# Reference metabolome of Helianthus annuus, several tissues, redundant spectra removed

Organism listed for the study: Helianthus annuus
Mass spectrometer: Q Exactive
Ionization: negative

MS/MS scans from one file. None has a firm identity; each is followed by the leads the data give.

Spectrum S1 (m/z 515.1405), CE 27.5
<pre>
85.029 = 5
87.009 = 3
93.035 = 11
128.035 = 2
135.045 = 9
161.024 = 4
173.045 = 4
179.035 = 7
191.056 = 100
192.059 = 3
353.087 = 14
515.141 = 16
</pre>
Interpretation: Tentatively O=C(C=Cc1ccc(OC2OC(CO)C(O)C(O)C2O)c(O)c1)OC1CC(O)(C(=O)O)CC(O)C1O or a related isomer (C22H28O14, [M-H]-).
Annotated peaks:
85.029: C4H5O2-
93.035: C6H5O-
135.045: C8H7O2-
161.024: C9H5O3-
179.035: C9H7O4-
191.056: C7H11O6-
515.141: precursor
Chance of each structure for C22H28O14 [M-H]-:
O=C(C=Cc1ccc(OC2OC(CO)C(O)C(O)C2O)c(O)c1)OC1CC(O)(C(=O)O)CC(O)C1O: 0.34
4-O-(4-O-glucopyranosylcaffeoyl)quinic acid, O=C(C=Cc1ccc(OC2OC(CO)C(O)C(O)C2O)c(O)c1)OC1C(O)CC(O)(C(=O)O)CC1O: 0.04
other: 0.62

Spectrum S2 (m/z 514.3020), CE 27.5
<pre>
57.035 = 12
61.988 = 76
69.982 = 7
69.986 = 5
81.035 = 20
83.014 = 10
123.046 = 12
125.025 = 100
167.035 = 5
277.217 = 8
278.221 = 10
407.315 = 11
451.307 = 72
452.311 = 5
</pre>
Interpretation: Tentative composition C26H44NO9-.
Annotated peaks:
57.035: C3H5O-
81.035: C5H5O-
83.014: C4H3O2-
123.046: C7H7O2-
125.025: C6H5O3-
167.035: C8H7O4-

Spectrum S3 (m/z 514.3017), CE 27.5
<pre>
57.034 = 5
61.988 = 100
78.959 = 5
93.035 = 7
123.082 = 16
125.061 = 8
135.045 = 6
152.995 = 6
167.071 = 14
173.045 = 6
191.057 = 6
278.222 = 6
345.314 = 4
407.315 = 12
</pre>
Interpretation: By mass alone: 125.061 C7H9O2-, 123.082 C8H11O-, 93.035 C6H5O-, 57.034 C3H5O-. No confident formula. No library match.

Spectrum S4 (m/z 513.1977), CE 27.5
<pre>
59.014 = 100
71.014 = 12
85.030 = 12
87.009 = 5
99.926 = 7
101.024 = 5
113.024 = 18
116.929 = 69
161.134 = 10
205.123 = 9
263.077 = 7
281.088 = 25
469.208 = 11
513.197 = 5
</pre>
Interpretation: Tentative composition C24H33O12-.
Annotated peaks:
59.014: C2H3O2-
71.014: C3H3O2-
85.030: C4H5O2-
87.009: C3H3O3-
101.024: C4H5O3-
113.024: C5H5O3-
161.134: C12H17-
205.123: C13H17O2-
513.197: precursor

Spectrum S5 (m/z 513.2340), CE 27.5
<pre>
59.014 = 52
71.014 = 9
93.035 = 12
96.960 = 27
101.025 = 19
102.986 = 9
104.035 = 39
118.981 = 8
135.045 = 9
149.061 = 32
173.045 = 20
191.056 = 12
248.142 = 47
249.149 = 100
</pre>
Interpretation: Tentative composition C25H37O11-.

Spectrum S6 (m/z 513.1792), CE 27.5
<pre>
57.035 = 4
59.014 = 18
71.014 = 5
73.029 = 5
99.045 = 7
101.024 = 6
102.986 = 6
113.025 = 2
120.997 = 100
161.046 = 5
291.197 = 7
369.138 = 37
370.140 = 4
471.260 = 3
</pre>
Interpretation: By mass alone: 101.024 C4H5O3-, 99.045 C5H7O2-, 71.014 C3H3O2-, 59.014 C2H3O2-. Candidate ion formulas, none certain: C24H33O10S- (87% of fragment height). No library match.

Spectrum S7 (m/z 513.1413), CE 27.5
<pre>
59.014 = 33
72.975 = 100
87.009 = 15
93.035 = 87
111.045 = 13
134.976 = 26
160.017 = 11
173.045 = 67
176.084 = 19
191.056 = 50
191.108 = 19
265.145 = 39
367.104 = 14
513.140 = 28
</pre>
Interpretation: C26H25O11-; most likely C26H26O11 as [M-H]-. No structure assigned.
Annotated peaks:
59.014: C2H3O2-
87.009: C3H3O3-
93.035: C6H5O-
111.045: C6H7O2-
173.045: C7H9O5-
176.084: C11H12O2-•
191.056: C7H11O6-
191.108: C12H15O2-
367.104: C17H19O9-
513.140: precursor

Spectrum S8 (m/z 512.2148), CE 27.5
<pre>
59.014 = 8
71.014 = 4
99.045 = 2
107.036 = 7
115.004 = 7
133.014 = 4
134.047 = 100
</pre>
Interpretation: By mass alone: 134.047 C5H4N5-, 115.004 C4H3O4-, 107.036 C4H3N4-, 59.014 C2H3O2-. Commonly read as 134.047 (deprotonated adenine), though other structures fit. Candidate ion formulas, none certain: C25H30N5O7- (92% of fragment height). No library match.

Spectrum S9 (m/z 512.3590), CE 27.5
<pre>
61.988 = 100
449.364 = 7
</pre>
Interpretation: Tentative composition C28H50NO7-.

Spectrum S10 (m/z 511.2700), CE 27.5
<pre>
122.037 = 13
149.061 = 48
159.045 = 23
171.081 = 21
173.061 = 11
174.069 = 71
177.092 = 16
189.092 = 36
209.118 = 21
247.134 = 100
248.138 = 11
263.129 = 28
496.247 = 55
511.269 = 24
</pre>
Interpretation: Tentative composition C30H39O7-.
Annotated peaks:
122.037: C7H6O2-•
149.061: C9H9O2-
159.045: C10H7O2-
171.081: C12H11O-
173.061: C11H9O2-
174.069: C11H10O2-•
189.092: C12H13O2-
247.134: C15H19O3-
263.129: C15H19O4-
496.247: C29H36O7-•
511.269: precursor

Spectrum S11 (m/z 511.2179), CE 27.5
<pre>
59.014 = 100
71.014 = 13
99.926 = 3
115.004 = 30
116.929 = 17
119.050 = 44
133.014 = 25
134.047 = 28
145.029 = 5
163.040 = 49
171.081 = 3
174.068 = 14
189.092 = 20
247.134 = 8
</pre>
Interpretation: By mass alone: 134.047 C5H4N5-, 119.050 C8H7O-, 115.004 C4H3O4-, 71.014 C3H3O2-, 59.014 C2H3O2-. Commonly read as 134.047 (deprotonated adenine), though other structures fit. No confident formula. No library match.

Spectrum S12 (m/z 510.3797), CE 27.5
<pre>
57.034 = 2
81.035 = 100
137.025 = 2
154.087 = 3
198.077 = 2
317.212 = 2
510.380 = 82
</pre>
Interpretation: By mass alone: 81.035 C5H5O-. Candidate ion formulas, none certain: C29H52NO6- (72% of fragment height). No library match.

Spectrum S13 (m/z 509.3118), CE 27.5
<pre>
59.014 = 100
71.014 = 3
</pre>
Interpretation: C28H45O8-; most likely C28H46O8 as [M-H]-. No structure assigned.
Annotated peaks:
59.014: C2H3O2-

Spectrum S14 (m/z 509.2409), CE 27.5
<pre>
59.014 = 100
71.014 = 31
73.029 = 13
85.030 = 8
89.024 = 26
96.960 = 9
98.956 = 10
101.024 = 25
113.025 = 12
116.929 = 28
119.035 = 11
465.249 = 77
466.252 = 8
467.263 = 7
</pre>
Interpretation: Tentative composition C26H37O10-.
Annotated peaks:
59.014: C2H3O2-
71.014: C3H3O2-
73.029: C3H5O2-
85.030: C4H5O2-
89.024: C3H5O3-
101.024: C4H5O3-
113.025: C5H5O3-
119.035: C4H7O4-

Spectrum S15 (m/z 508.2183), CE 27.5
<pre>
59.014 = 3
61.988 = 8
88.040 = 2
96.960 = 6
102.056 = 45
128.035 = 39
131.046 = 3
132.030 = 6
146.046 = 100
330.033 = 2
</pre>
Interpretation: Tentative composition C25H34NO10-.
Annotated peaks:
102.056: C4H8NO2-
128.035: C5H6NO3-
132.030: C4H6NO4-
146.046: C5H8NO4-

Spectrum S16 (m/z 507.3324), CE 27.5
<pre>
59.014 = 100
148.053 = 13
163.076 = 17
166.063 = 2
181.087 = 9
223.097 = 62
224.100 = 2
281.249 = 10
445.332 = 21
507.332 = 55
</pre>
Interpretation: Tentative composition C29H47O7-.
Annotated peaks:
59.014: C2H3O2-
148.053: C9H8O2-•
163.076: C10H11O2-
181.087: C10H13O3-
223.097: C12H15O4-
281.249: C18H33O2-
507.332: precursor

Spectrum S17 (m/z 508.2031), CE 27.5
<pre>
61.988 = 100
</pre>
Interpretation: No confident formula. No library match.

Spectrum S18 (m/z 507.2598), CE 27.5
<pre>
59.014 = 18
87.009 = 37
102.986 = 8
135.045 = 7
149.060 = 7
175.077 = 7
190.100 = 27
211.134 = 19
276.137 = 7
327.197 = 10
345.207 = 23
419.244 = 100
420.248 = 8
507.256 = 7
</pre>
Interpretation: Tentative composition C27H39O9-.

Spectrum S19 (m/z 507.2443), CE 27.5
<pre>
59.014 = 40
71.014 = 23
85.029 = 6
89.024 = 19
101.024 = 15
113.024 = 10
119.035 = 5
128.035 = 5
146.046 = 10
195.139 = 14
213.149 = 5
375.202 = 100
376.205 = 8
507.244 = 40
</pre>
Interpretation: C23H39O12-; most likely C23H40O12 as [M-H]-. No structure assigned.
Annotated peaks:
59.014: C2H3O2-
71.014: C3H3O2-
85.029: C4H5O2-
89.024: C3H5O3-
101.024: C4H5O3-
113.024: C5H5O3-
119.035: C4H7O4-
195.139: C12H19O2-
507.244: precursor

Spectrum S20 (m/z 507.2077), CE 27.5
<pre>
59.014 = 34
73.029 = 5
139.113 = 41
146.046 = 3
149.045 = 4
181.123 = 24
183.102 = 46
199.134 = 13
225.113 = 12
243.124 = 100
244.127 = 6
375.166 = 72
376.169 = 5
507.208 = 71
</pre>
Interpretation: C22H35O13-; most likely C22H36O13 as [M-H]-. No structure assigned.

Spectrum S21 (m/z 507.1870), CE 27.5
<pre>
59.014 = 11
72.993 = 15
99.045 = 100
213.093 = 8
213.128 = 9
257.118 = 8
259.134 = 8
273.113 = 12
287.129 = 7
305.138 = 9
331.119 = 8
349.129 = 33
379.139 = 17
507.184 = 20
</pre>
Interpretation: C25H31O11-; most likely C25H32O11 as [M-H]-. No structure assigned.
Annotated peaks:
59.014: C2H3O2-
72.993: C2HO3-
99.045: C5H7O2-
213.093: C14H13O2-
273.113: C16H17O4-
287.129: C17H19O4-
331.119: C18H19O6-
507.184: precursor
Chance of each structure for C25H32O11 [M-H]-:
COC(=O)C12OCC34C(CC(C(C)=O)C(C)(CC(=O)O)C3CC1O)OC(=O)C(OC(=O)C=C(C)C)C24 (in silico): 0.19
CC(C)=CC(=O)OC1C(=O)OC2CC3C(C)C(O)C(=O)CC3(C)C3C(O)C(O)C4(C(=O)O)OCC23C14 (in silico): 0.03
other: 0.78

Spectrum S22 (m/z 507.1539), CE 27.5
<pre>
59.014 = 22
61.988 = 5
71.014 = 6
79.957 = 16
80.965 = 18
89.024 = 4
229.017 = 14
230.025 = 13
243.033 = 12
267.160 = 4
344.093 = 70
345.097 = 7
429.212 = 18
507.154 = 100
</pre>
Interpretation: By mass alone: 89.024 C3H5O3-, 71.014 C3H3O2-, 59.014 C2H3O2-. No confident formula. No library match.

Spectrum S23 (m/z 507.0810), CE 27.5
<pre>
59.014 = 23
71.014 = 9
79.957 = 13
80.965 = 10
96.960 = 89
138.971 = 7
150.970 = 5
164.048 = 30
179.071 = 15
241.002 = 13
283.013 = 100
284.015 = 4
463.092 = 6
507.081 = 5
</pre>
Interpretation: By mass alone: 71.014 C3H3O2-, 59.014 C2H3O2-. No confident formula. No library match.

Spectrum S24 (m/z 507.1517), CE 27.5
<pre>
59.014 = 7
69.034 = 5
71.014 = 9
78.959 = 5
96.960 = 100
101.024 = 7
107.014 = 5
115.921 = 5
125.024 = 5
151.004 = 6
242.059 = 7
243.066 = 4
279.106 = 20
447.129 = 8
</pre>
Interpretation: By mass alone: 101.024 C4H5O3-, 71.014 C3H3O2-, 59.014 C2H3O2-. No confident formula. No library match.

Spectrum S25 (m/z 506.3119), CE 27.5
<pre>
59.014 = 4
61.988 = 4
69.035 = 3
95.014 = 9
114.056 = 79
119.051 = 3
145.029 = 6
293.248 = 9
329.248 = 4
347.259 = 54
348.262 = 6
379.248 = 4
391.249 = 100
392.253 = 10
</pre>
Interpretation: By mass alone: 114.056 C5H8NO2-, 95.014 C5H3O2-. No confident formula. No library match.

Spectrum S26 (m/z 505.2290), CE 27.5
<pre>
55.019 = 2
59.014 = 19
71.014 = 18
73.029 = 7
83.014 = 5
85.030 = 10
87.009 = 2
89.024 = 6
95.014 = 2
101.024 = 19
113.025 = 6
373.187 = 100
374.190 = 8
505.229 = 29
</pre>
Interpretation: C23H37O12-; most likely C23H38O12 as [M-H]-. No structure assigned.

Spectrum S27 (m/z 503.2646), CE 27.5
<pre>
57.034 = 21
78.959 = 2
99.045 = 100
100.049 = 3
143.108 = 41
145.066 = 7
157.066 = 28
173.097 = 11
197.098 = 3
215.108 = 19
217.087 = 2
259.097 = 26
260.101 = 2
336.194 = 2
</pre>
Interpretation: Tentative composition C28H39O8-.
Annotated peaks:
57.034: C3H5O-
99.045: C5H7O2-
143.108: C8H15O2-
145.066: C10H9O-
157.066: C11H9O-
173.097: C12H13O-
215.108: C14H15O2-

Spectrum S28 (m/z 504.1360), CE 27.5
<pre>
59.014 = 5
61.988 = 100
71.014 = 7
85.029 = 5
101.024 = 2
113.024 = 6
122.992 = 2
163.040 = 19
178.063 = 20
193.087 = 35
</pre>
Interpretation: By mass alone: 113.024 C5H5O3-, 71.014 C3H3O2-, 59.014 C2H3O2-. No confident formula. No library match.

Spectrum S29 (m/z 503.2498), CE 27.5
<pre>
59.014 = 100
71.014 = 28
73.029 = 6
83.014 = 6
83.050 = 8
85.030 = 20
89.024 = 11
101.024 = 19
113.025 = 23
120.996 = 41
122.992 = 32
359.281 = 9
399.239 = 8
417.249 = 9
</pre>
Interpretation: Tentative composition C24H39O11-.
Annotated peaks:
59.014: C2H3O2-
71.014: C3H3O2-
73.029: C3H5O2-
83.014: C4H3O2-
83.050: C5H7O-
85.030: C4H5O2-
89.024: C3H5O3-
101.024: C4H5O3-
113.025: C5H5O3-
399.239: C21H35O7-
